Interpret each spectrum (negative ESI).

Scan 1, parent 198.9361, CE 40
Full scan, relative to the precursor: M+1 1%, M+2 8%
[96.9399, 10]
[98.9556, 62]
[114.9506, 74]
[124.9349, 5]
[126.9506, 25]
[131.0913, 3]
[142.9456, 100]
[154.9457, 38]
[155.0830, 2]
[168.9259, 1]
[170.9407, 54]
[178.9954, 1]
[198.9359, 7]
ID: Likely inorganic or metal-containing ion. It comes off at 3.2 min.

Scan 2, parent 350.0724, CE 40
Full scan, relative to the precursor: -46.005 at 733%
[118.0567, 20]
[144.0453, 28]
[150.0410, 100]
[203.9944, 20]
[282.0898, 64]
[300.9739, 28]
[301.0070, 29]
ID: Ion formula probably C11H13N5NaO7-. This ion alone may not settle the call. It comes off at 3.3 min.

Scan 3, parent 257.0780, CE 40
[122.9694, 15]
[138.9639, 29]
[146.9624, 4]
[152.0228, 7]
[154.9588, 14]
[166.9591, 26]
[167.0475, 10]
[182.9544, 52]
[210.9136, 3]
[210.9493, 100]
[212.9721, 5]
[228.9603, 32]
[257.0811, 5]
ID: Likely inorganic or metal-containing ion. The spectrum may be mixed. It comes off at 3.3 min.

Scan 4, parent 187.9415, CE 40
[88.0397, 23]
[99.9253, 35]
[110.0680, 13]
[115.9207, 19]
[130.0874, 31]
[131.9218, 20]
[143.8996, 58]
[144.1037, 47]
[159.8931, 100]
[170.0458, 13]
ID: Likely inorganic or metal-containing ion. The spectrum may be mixed. It comes off at 3.2 min.

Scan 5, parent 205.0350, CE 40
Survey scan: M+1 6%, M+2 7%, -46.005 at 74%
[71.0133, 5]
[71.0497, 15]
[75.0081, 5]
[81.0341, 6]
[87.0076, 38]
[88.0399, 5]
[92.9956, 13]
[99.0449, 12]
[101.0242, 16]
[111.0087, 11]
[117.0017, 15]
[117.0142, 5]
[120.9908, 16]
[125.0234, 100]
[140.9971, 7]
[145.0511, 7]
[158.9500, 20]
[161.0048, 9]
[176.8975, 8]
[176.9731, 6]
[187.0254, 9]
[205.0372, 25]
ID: Ion formula probably C7H9O7-. Class: Carboxylic acids and derivatives. It comes off at 3.3 min.
Peak assignments: 71.0133 C3H3O2- (loss of C4H6O5); 71.0497 C4H7O- (loss of C3H2O6); 75.0081 C2H3O3- (loss of C5H6O4); 81.0341 C5H5O- (loss of C2H4O6); 87.0076 C3H3O3- (loss of C4H6O4); 99.0449 C5H7O2- (loss of C2H2O5); 101.0242 C4H5O3- (loss of C3H4O4); 111.0087 C5H3O3- (loss of C2H6O4); 125.0234 C6H5O3- (loss of CH4O4)

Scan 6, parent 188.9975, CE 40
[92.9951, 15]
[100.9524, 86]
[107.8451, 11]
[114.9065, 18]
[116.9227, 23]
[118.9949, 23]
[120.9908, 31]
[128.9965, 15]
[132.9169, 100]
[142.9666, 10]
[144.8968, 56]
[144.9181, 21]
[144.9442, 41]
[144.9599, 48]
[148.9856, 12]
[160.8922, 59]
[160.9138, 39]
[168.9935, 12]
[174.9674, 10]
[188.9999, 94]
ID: Likely inorganic or metal-containing ion. The spectrum may be mixed. It comes off at 3.2 min.

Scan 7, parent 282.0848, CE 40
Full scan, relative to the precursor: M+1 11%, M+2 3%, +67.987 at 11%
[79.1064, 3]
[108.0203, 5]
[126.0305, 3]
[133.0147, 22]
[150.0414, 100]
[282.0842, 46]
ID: Likely Guanosine, Nc1nc2c(ncn2C2OC(CO)C(O)C2O)c(=O)[nH]1 (C10H13N5O5, [M-H]-). Class: Purine nucleosides. It comes off at 3.2 min.
Candidates for C10H13N5O5 [M-H]-, with the chance of each: Guanosine, Nc1nc2c(ncn2C2OC(CO)C(O)C2O)c(=O)[nH]1 (83%); none of these (17%)
Peak assignments: 108.0203 C4H2N3O- (loss of C6H10N2O4); 150.0414 C5H4N5O- (piece *n1cnc2c(=O)[nH]c(N)nc21); 282.0842 C10H12N5O5- (precursor)

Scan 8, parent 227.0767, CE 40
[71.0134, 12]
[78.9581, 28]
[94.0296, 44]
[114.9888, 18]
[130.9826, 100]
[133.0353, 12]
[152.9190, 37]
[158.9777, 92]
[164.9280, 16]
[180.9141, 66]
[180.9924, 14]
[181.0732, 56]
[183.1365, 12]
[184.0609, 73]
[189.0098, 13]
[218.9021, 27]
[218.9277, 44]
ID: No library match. Formula: undetermined. The spectrum may be mixed. It comes off at 3.2 min.

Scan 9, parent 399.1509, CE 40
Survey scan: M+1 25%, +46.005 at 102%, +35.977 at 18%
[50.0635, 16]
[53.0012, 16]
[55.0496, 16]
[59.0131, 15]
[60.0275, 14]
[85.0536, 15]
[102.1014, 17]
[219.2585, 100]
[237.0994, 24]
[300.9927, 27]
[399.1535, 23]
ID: Ion formula probably C15H27O12-. A better scan would help confirm this. Some main peaks are unassigned, so the spectrum may be mixed. It comes off at 3.3 min.

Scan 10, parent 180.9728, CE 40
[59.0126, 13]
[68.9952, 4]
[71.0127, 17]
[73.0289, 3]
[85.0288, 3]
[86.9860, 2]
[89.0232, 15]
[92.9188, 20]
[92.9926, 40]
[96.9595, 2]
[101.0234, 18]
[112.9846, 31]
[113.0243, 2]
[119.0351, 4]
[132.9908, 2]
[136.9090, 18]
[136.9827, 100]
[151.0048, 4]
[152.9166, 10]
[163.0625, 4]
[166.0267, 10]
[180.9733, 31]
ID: Likely inorganic or metal-containing ion. The spectrum may be mixed. It comes off at 3.3 min.

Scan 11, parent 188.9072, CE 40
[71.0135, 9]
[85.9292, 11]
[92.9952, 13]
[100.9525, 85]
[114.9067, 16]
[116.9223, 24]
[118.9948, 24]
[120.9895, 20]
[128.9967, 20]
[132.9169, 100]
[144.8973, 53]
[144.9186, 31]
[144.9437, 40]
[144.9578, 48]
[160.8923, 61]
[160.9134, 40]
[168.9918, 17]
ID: Likely inorganic or metal-containing ion. The spectrum may be mixed. It comes off at 3.2 min.

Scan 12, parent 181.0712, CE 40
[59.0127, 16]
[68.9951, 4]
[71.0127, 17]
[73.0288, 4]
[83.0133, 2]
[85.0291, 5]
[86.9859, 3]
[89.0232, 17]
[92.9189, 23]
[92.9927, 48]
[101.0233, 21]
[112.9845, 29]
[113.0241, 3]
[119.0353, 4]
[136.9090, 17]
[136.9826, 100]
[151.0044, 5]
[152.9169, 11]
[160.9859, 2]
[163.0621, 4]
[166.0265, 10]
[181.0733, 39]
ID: Ion formula C6H13O6-; adduct and structure open. A better scan would help confirm this. Some main peaks are unassigned, so the spectrum may be mixed. The spectrum may be mixed. It comes off at 3.3 min.

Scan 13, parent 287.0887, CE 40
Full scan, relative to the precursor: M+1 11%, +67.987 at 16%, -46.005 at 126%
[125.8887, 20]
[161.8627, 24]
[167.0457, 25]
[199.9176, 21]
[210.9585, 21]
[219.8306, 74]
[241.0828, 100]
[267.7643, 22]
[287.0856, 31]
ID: Ion formula probably C11H15N2O7-. Some main peaks are unassigned, so the spectrum may be mixed. It comes off at 3.2 min.

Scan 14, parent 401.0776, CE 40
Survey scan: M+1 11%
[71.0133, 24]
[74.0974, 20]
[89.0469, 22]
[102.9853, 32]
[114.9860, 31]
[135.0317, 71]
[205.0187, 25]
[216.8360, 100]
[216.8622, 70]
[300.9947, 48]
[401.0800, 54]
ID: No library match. Formula: undetermined. It comes off at 3.2 min.

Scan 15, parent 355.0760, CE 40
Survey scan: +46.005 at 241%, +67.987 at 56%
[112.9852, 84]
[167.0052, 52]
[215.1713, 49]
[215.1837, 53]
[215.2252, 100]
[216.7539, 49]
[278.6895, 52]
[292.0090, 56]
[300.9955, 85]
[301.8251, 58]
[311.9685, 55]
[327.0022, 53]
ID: Ion formula probably C12H16N2NaO9-. This ion alone may not settle the call. Some main peaks are unassigned, so the spectrum may be mixed. It comes off at 3.2 min.

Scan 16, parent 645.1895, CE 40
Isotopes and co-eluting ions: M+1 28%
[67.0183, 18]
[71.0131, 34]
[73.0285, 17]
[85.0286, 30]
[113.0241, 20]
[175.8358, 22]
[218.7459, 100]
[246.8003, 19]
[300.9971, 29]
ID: Ion formula probably C24H37O20-. It comes off at 3.3 min.
Candidates for C24H38O20 [M-H]-, with the chance of each: beta-Delta(4)-GlcpA-(1->4)-Glcp-(1->4)-Rhap-(1->3)-Glcp, CC1OC(OC2C(O)C(O)OC(CO)C2O)C(O)C(O)C1OC1OC(CO)C(OC2OC(C(=O)O)=CC(O)C2O)C(O)C1O (34%); COC1C(CO)OC(OC2C(OC3OC(COC4OC(C(=O)O)C(O)C(O)C4O)C(O)C(O)C3O)COC3OC32)C(O)C1O (4%); none of these (62%)
Peak assignments: 67.0183 C4H3O-; 71.0131 C3H3O2-; 73.0285 C3H5O2-; 85.0286 C4H5O2-; 113.0241 C5H5O3-

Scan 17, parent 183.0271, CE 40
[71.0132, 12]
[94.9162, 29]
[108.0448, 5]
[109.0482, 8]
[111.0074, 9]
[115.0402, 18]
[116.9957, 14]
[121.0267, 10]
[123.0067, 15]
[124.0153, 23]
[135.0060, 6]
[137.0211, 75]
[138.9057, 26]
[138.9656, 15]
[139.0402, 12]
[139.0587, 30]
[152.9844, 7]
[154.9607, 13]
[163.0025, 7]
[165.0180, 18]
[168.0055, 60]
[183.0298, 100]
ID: Ion formula probably C8H7O5-. The spectrum may be mixed. It comes off at 3.3 min.

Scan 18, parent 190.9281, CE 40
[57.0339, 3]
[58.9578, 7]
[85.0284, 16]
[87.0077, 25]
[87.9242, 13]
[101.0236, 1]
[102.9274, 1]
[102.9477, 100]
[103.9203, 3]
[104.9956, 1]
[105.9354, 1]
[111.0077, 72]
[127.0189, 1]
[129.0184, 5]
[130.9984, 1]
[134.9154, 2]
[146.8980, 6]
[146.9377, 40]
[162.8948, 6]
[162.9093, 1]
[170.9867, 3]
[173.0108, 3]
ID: Likely inorganic or metal-containing ion. The spectrum may be mixed. It comes off at 3.2 min.

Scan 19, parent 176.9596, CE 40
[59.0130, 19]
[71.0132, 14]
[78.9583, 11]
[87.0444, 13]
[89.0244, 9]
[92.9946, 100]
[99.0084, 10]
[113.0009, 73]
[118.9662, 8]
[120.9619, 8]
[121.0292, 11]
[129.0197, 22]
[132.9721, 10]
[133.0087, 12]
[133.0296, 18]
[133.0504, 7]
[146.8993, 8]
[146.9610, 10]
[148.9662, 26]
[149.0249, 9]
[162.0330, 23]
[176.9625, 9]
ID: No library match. Formula: undetermined. The spectrum may be mixed. It comes off at 3.2 min.

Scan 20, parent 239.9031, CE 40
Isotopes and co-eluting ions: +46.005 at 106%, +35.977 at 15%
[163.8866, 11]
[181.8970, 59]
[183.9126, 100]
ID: Likely inorganic or metal-containing ion. It comes off at 3.3 min.

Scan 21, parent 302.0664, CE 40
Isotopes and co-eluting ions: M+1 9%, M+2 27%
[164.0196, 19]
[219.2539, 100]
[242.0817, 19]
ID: Ion formula probably C10H13ClN5O4-. This ion alone may not settle the call. It comes off at 3.2 min.

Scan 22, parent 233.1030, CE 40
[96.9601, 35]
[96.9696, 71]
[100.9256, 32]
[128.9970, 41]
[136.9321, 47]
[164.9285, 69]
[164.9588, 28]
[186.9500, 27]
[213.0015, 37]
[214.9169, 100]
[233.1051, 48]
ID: Likely inorganic or metal-containing ion. The spectrum may be mixed. It comes off at 3.2 min.

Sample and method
Sample origin: Triticum aestivum
Mass spectrometer: Thermo Q Exactive HF-X Orbitrap
Method: negative polarity, C18
Material: grain
Extract: 80% methanol
Strain: Zhoumai 22
Sample metadata: sample source: wheat grains; cultivar: ZM22
Title: Comparative untargeted metabolomics analysis the wheat grains in cultivars zhengmai 7698 and zhoumai 22
